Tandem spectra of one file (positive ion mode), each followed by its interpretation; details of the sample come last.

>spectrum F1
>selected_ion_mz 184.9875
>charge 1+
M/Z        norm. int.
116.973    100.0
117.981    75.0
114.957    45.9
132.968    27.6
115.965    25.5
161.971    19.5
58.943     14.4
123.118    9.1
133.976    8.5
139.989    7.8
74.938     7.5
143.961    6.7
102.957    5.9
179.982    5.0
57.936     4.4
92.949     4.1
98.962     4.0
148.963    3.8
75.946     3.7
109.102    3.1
Likely inorganic or metal-containing ion. tR 6.0 min.

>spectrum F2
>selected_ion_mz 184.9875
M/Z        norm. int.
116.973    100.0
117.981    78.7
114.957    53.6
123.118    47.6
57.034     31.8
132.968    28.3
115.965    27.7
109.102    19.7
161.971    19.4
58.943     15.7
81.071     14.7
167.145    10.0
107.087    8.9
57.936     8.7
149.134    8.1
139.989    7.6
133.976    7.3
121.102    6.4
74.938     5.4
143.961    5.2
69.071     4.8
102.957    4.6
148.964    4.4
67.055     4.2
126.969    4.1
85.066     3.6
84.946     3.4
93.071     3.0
Likely inorganic or metal-containing ion. A better scan would help confirm this. tR 5.9 min.

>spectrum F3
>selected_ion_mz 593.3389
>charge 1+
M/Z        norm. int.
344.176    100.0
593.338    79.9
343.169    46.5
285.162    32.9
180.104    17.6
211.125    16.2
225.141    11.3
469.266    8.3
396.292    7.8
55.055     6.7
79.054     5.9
C33H45N4O6+; most likely C33H44N4O6 as [M+H]+. No structure assigned. tR 5.9 min.
Assigned peaks: m/z 55.055 C4H7+ | m/z 79.054 C6H7+ | m/z 180.104 C10H14NO2+ | m/z 211.125 C14H15N2+ | m/z 225.141 C15H17N2+ | m/z 344.176 C22H22N3O+ | m/z 396.292 C26H38NO2+ | m/z 469.266 C27H37N2O5+ | m/z 593.338 C33H45N4O6+ precursor
Ranked candidates for C33H44N4O6 [M+H]+: 0.17 CCC1=C(C)C(CC2=NC(=Cc3[nH]c(CC4NC(=O)C(C)C4CC)c(C)c3CCC(=O)O)C(CCC(=O)O)=C2C)NC1=O (in silico) | 0.83 not listed

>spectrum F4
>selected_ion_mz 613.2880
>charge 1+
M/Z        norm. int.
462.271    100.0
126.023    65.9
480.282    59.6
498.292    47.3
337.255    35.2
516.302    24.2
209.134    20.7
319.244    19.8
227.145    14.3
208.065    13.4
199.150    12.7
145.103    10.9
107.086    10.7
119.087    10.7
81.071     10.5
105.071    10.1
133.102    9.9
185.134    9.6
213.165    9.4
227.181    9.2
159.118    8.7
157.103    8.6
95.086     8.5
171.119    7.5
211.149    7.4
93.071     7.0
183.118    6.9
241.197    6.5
Tentatively 3-Sulfocholyltaurine, CC(CCC(=O)NCCS(=O)(=O)O)C1CCC2C3C(O)CC4CC(OS(=O)(=O)O)CCC4(C)C3CC(O)C12C or a related isomer (C26H45NO10S2, [M+NH4]+). Class: Steroids and steroid derivatives. tR 6.1 min.
Assigned peaks: m/z 81.071 C6H9+ | m/z 93.071 C7H9+ | m/z 95.086 C7H11+ | m/z 105.071 C8H9+ | m/z 107.086 C8H11+ | m/z 119.087 C9H11+ | m/z 126.023 C2H8NO3S+ | m/z 133.102 C10H13+ | m/z 145.103 C11H13+ | m/z 157.103 C12H13+ | m/z 159.118 C12H15+ | m/z 208.065 C7H14NO4S+ | m/z 211.149 C16H19+ | m/z 498.292 C23H48NO6S2+ | m/z 516.302 C26H46NO7S+
Ranked candidates for C26H45NO10S2 [M+NH4]+: 0.26 3-Sulfocholyltaurine, CC(CCC(=O)NCCS(=O)(=O)O)C1CCC2C3C(O)CC4CC(OS(=O)(=O)O)CCC4(C)C3CC(O)C12C | 0.16 CC(CCC(=O)NCCS(=O)(=O)O)C1CCC2C3C(OS(=O)(=O)O)CC4CC(O)CCC4(C)C3CC(O)C12C | 0.58 not listed

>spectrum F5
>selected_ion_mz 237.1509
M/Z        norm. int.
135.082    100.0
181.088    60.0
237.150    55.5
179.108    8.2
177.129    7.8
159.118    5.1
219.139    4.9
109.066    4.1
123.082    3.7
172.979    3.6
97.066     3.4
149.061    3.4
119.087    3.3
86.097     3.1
Composition C14H21O3+; not identified further. A better scan would help confirm this. tR 6.0 min.
Assigned peaks: m/z 109.066 C7H9O+ | m/z 135.082 C9H11O+ | m/z 159.118 C12H15+ | m/z 177.129 C12H17O+ | m/z 179.108 C11H15O2+ | m/z 181.088 C10H13O3+ | m/z 219.139 C14H19O2+ | m/z 237.150 C14H21O3+ precursor

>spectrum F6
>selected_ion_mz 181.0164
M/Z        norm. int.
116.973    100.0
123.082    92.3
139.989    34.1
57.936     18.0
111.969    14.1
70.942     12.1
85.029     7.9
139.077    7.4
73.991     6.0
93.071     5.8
Likely inorganic or metal-containing ion. tR 6.0 min.

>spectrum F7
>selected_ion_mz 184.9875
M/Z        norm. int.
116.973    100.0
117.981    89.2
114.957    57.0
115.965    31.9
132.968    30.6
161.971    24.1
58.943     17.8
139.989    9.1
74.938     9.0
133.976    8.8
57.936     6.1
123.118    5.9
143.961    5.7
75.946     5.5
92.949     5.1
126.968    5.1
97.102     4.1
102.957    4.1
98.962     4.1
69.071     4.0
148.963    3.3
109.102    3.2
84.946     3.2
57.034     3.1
Likely inorganic or metal-containing ion. tR 6.0 min.

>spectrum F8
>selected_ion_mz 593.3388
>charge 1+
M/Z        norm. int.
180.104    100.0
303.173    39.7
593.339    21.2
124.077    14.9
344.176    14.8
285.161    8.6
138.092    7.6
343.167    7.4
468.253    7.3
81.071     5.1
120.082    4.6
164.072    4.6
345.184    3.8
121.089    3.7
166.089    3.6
Likely Urobilinogen, CCC1=C(C)C(Cc2[nH]c(Cc3[nH]c(CC4NC(=O)C(C)=C4CC)c(C)c3CCC(=O)O)c(CCC(=O)O)c2C)NC1=O (C33H44N4O6, [M+H]+). Class: Tetrapyrroles and derivatives. tR 6.0 min.
Assigned peaks: m/z 81.071 C6H9+ | m/z 120.082 C8H10N+ | m/z 124.077 C7H10NO+ | m/z 138.092 C8H12NO+ | m/z 164.072 C9H10NO2+ | m/z 180.104 C10H14NO2+ | m/z 344.176 C22H22N3O+ | m/z 593.339 C33H45N4O6+ precursor
Ranked candidates for C33H44N4O6 [M+H]+: 0.71 Urobilinogen, CCC1=C(C)C(Cc2[nH]c(Cc3[nH]c(CC4NC(=O)C(C)=C4CC)c(C)c3CCC(=O)O)c(CCC(=O)O)c2C)NC1=O | 0.06 CCC1=C(C)C(Cc2[nH]c(Cc3[nH]c(CC4NC(=O)C(CC)=C4C)c(C)c3CCC(=O)O)c(CCC(=O)O)c2C)NC1=O | 0.23 not listed

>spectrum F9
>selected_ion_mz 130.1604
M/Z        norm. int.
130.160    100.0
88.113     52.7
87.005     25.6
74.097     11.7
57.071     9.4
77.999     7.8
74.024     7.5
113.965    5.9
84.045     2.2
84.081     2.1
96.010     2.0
Composition C8H20N+; not identified further. Class: Organonitrogen compounds. A better scan would help confirm this. tR 6.1 min.
Assigned peaks: m/z 57.071 C4H9+ | m/z 74.097 C4H12N+ | m/z 88.113 C5H14N+ | m/z 130.160 C8H20N+ precursor

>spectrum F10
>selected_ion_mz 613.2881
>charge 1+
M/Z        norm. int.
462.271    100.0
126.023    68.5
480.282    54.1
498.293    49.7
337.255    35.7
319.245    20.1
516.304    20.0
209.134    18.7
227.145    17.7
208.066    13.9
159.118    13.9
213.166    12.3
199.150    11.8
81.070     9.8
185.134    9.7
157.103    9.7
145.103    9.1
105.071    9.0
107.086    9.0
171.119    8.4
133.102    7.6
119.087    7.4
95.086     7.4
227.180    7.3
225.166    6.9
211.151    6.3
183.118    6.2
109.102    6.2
Tentatively 3-Sulfocholyltaurine, CC(CCC(=O)NCCS(=O)(=O)O)C1CCC2C3C(O)CC4CC(OS(=O)(=O)O)CCC4(C)C3CC(O)C12C or a related isomer (C26H45NO10S2, [M+NH4]+). Class: Steroids and steroid derivatives. tR 5.9 min.
Assigned peaks: m/z 81.070 C6H9+ | m/z 95.086 C7H11+ | m/z 105.071 C8H9+ | m/z 107.086 C8H11+ | m/z 109.102 C8H13+ | m/z 119.087 C9H11+ | m/z 126.023 C2H8NO3S+ | m/z 133.102 C10H13+ | m/z 145.103 C11H13+ | m/z 157.103 C12H13+ | m/z 159.118 C12H15+ | m/z 183.118 C14H15+ | m/z 208.066 C7H14NO4S+ | m/z 227.180 C17H23+ | m/z 498.293 C23H48NO6S2+ | m/z 516.304 C26H46NO7S+
Ranked candidates for C26H45NO10S2 [M+NH4]+: 0.26 3-Sulfocholyltaurine, CC(CCC(=O)NCCS(=O)(=O)O)C1CCC2C3C(O)CC4CC(OS(=O)(=O)O)CCC4(C)C3CC(O)C12C | 0.16 CC(CCC(=O)NCCS(=O)(=O)O)C1CCC2C3C(OS(=O)(=O)O)CC4CC(O)CCC4(C)C3CC(O)C12C | 0.58 not listed

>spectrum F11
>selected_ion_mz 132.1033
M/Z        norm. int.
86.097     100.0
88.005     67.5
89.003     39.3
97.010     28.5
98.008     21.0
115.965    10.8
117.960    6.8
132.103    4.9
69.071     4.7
Composition C6H14NO2+; not identified further. A better scan would help confirm this. Much of the strong signal is not assigned to this ion. tR 6.0 min.

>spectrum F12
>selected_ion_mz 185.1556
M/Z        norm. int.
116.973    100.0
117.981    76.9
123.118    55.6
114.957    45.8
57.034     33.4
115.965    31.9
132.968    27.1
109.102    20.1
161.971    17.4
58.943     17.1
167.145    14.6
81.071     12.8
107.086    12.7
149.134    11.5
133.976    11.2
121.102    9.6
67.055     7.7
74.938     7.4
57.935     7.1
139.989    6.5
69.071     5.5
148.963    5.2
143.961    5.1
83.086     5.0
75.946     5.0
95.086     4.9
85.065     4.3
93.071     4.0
Composition C11H21O2+; not identified further. A better scan would help confirm this. Much of the strong signal is not assigned to this ion. tR 5.9 min.

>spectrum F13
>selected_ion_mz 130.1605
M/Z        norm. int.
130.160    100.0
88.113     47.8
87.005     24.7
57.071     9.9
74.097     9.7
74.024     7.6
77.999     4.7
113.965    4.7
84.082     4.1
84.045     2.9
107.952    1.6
Composition C8H20N+; not identified further. Class: Organonitrogen compounds. A better scan would help confirm this. tR 5.9 min.
Assigned peaks: m/z 57.071 C4H9+ | m/z 74.097 C4H12N+ | m/z 88.113 C5H14N+ | m/z 130.160 C8H20N+ precursor

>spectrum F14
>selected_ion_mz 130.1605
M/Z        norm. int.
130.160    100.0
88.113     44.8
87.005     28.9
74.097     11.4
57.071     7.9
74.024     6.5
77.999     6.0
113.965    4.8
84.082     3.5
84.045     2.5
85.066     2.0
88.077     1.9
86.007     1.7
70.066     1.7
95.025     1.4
Composition C8H20N+; not identified further. Class: Organonitrogen compounds. A better scan would help confirm this. tR 6.0 min.
Assigned peaks: m/z 57.071 C4H9+ | m/z 74.097 C4H12N+ | m/z 88.113 C5H14N+ | m/z 130.160 C8H20N+ precursor

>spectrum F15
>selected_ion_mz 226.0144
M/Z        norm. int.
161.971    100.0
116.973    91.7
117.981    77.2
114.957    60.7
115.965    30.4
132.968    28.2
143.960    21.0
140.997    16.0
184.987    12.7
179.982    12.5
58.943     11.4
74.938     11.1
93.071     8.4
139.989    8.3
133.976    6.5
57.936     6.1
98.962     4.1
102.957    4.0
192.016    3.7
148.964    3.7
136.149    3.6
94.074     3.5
Likely inorganic or metal-containing ion. tR 6.0 min.

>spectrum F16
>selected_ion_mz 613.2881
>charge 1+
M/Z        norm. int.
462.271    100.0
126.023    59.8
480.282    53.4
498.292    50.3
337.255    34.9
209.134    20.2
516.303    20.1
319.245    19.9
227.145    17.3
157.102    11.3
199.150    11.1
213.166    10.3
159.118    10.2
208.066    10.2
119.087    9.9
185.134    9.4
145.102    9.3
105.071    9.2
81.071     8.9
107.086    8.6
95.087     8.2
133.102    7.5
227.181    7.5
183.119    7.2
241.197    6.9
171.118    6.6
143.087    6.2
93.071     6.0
Tentatively 3-Sulfocholyltaurine, CC(CCC(=O)NCCS(=O)(=O)O)C1CCC2C3C(O)CC4CC(OS(=O)(=O)O)CCC4(C)C3CC(O)C12C or a related isomer (C26H45NO10S2, [M+NH4]+). Class: Steroids and steroid derivatives. tR 6.0 min.
Assigned peaks: m/z 81.071 C6H9+ | m/z 93.071 C7H9+ | m/z 95.087 C7H11+ | m/z 105.071 C8H9+ | m/z 107.086 C8H11+ | m/z 119.087 C9H11+ | m/z 126.023 C2H8NO3S+ | m/z 133.102 C10H13+ | m/z 143.087 C11H11+ | m/z 145.102 C11H13+ | m/z 157.102 C12H13+ | m/z 159.118 C12H15+ | m/z 171.118 C13H15+ | m/z 208.066 C7H14NO4S+ | m/z 498.292 C23H48NO6S2+ | m/z 516.303 C26H46NO7S+
Ranked candidates for C26H45NO10S2 [M+NH4]+: 0.26 3-Sulfocholyltaurine, CC(CCC(=O)NCCS(=O)(=O)O)C1CCC2C3C(O)CC4CC(OS(=O)(=O)O)CCC4(C)C3CC(O)C12C | 0.16 CC(CCC(=O)NCCS(=O)(=O)O)C1CCC2C3C(OS(=O)(=O)O)CC4CC(O)CCC4(C)C3CC(O)C12C | 0.58 not listed

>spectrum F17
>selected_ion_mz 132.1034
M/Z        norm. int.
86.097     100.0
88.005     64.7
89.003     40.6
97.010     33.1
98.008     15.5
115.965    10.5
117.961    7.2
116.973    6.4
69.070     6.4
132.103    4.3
Composition C6H14NO2+; not identified further. A better scan would help confirm this. Much of the strong signal is not assigned to this ion. tR 5.9 min.

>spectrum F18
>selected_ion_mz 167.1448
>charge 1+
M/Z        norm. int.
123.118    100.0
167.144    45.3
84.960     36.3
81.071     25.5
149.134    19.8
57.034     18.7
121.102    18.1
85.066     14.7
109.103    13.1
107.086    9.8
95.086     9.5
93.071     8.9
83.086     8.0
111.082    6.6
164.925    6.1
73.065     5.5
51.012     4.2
C11H19O+; most likely C11H18O as [M+H]+. No structure assigned. tR 5.9 min.
Assigned peaks: m/z 57.034 C3H5O+ | m/z 73.065 C4H9O+ | m/z 81.071 C6H9+ | m/z 83.086 C6H11+ | m/z 85.066 C5H9O+ | m/z 93.071 C7H9+ | m/z 95.086 C7H11+ | m/z 107.086 C8H11+ | m/z 109.103 C8H13+ | m/z 111.082 C7H11O+ | m/z 121.102 C9H13+ | m/z 123.118 C9H15+ | m/z 149.134 C11H17+ | m/z 167.144 C11H19O+ precursor
Ranked candidates for C11H18O [M+H]+: 0.42 2,6,6-Trimethyl-1-cyclohexene-1-acetaldehyde, CC1=C(CC=O)C(C)(C)CCC1 | 0.05 2-[(1S)-2,2,4-trimethylcyclohex-3-en-1-yl]acetaldehyde, CC1=CC(C)(C)C(CC=O)CC1 | 0.04 2-(1,5,5-trimethylcyclohex-2-en-1-yl)acetaldehyde, CC1(C)CC=CC(C)(CC=O)C1 | 0.49 not listed

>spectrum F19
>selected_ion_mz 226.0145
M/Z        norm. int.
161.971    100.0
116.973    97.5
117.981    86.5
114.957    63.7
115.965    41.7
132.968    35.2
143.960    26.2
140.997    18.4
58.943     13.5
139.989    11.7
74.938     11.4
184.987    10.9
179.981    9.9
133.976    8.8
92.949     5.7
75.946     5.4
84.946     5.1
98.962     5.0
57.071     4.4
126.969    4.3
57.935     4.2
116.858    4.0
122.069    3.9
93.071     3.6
Likely inorganic or metal-containing ion. tR 6.0 min.

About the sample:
Species: Mus musculus
MS platform: Q Exactive
Study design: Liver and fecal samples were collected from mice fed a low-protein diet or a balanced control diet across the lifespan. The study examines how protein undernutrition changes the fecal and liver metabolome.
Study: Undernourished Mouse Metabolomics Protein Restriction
